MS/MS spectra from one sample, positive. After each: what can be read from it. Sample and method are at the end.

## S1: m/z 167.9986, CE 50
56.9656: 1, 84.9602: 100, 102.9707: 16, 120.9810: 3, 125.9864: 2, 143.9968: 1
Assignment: Likely inorganic or metal-containing ion. (p = 0.80) The spectrum may be mixed. Elutes at 7.2 min.

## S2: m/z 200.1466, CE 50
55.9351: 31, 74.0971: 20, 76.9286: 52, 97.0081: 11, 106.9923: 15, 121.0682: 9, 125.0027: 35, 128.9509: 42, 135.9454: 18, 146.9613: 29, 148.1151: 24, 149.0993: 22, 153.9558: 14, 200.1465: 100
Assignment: No confident match or formula. The spectrum may be mixed. Elutes at 7.2 min.

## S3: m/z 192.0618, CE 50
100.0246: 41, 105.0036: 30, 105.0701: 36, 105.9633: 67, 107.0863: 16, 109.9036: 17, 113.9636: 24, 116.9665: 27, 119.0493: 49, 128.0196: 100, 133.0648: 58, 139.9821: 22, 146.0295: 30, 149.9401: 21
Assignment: Not annotated. Elutes at 7.2 min.

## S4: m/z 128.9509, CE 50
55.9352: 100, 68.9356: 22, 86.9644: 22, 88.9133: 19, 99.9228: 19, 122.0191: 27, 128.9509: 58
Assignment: Likely inorganic or metal-containing ion. (p = 0.65). Elutes at 7.2 min.

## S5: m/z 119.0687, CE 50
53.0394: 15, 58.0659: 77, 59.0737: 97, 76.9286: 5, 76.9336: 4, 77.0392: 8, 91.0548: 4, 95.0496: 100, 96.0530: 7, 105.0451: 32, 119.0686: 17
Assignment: Ion formula probably C8H8N+. What was isolated is the M+1 isotope of that ion. Elutes at 7.2 min.

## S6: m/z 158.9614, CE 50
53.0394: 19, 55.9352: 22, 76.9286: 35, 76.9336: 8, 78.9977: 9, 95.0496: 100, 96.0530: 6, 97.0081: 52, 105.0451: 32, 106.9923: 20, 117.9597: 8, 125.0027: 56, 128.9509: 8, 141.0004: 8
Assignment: Not annotated. The spectrum may be mixed. Elutes at 7.2 min.

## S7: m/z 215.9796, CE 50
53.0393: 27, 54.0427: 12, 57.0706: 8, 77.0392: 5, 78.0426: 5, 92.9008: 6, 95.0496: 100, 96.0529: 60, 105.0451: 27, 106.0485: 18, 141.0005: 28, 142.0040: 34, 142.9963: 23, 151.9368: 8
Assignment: Unknown. The spectrum may be mixed. Elutes at 7.2 min.

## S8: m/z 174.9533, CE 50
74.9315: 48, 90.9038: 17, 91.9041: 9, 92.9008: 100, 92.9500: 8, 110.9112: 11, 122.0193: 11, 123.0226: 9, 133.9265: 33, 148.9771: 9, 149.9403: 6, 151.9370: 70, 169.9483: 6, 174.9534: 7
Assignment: Likely inorganic or metal-containing ion. (p = 0.80). Elutes at 7.2 min.

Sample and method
Instrument: Thermo Q Exactive HF hybrid Orbitrap
Run details: run type: pooled QC; material: Phytoplankton
Data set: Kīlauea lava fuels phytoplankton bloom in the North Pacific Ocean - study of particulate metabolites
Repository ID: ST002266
